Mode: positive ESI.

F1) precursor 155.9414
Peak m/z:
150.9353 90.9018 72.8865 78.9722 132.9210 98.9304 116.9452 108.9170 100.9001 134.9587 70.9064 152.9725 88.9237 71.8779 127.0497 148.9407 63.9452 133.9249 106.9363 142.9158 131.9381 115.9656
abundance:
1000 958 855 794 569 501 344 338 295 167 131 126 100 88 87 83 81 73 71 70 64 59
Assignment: Reads as inorganic or metal-containing ion. It comes off at 1 s.

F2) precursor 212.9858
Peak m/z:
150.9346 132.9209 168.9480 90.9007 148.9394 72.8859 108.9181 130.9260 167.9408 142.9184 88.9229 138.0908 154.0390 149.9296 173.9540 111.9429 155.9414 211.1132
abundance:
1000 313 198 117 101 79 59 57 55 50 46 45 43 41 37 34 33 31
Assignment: Reads as inorganic or metal-containing ion. It comes off at 11 s.

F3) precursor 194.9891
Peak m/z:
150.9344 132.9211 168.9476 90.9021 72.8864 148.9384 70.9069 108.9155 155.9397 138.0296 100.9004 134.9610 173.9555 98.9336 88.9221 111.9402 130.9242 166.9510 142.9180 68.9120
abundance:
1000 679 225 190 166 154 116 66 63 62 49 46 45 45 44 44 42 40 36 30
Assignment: Reads as inorganic or metal-containing ion. It comes off at 12 s.

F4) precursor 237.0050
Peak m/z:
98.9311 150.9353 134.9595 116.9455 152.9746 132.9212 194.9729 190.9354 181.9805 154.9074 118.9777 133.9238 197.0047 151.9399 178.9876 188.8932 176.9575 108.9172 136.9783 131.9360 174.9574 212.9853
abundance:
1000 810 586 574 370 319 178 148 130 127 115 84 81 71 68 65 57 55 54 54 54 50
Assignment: Reads as inorganic or metal-containing ion. It comes off at 13 s.

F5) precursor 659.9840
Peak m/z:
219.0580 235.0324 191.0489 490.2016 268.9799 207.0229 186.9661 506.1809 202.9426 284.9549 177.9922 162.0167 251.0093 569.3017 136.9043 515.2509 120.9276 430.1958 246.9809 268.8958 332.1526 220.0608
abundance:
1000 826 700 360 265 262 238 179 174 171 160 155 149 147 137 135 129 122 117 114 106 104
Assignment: Reads as inorganic or metal-containing ion. This scan alone may not settle the call. It comes off at 15 s.

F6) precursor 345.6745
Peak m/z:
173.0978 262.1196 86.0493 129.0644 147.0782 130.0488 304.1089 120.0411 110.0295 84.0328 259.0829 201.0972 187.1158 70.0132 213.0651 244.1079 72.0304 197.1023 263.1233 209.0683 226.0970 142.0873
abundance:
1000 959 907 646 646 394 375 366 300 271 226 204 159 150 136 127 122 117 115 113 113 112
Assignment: Small ions: 142.0873 C7H12NO2+. It comes off at 99 s.

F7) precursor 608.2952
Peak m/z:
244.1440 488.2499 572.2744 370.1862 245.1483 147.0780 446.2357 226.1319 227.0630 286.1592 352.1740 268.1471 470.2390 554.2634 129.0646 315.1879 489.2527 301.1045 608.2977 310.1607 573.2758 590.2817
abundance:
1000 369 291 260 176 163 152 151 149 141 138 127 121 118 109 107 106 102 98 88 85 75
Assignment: Neutral losses: 2 H2O to 572.2744, 3 H2O to 554.2634. It comes off at 117 s.

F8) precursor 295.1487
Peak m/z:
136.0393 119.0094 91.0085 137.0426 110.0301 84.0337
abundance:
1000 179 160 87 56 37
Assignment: Candidate ion formulas, none certain: C15H23N2O2S+ 0.13. It comes off at 128 s.

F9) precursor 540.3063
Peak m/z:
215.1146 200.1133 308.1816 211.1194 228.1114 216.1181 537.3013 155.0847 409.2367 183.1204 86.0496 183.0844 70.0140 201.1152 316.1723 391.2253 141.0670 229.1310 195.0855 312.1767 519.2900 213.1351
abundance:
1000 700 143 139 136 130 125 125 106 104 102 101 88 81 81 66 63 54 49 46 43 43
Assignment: No confident match or formula. It comes off at 185 s.

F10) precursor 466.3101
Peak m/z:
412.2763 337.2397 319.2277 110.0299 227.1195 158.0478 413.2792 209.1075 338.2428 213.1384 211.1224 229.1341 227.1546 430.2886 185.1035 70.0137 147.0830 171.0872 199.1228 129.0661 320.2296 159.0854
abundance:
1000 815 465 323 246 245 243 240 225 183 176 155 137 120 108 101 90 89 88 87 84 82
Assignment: Neutral losses: 2 H2O to 430.2886, 3 H2O to 412.2763. It comes off at 235 s.

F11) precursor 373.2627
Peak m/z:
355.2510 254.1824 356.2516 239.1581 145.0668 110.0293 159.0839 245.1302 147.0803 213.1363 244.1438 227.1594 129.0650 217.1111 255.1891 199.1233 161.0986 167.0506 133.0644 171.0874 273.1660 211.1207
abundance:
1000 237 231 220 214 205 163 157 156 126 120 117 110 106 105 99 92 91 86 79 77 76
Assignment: Neutral losses: H2O to 355.2510. Candidate ion formulas, none certain: C18H37N4O2S+ 0.29. It comes off at 253 s.

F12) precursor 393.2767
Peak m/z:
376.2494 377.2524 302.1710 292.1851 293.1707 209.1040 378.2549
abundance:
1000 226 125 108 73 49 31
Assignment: Neutral losses: NH3 to 376.2494. Candidate ion formulas, none certain: C19H41N2O4S+ 0.16. It comes off at 268 s.

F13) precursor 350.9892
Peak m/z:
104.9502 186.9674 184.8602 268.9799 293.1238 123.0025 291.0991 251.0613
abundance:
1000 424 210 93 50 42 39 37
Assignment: Reads as inorganic or metal-containing ion. It comes off at 373 s.

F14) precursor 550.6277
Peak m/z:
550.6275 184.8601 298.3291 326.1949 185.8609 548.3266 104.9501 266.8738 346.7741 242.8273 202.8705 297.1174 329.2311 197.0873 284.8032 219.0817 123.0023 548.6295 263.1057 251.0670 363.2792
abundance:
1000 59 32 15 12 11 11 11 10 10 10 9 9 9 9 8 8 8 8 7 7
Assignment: Reads as inorganic or metal-containing ion. This scan alone may not settle the call. It comes off at 423 s.

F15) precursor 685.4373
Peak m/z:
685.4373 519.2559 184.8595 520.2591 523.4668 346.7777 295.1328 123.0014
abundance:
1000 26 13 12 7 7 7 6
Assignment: The ion is C42H63NaO4P+. This ion alone may not settle the call. It comes off at 433 s.

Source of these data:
Mass spectrometer: impact HD
Medium: DSMZ medium 535
Run type: medium control
Extract: methanol
Setting: growth temperature 30 C
Project: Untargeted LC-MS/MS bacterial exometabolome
Keywords: Natural products
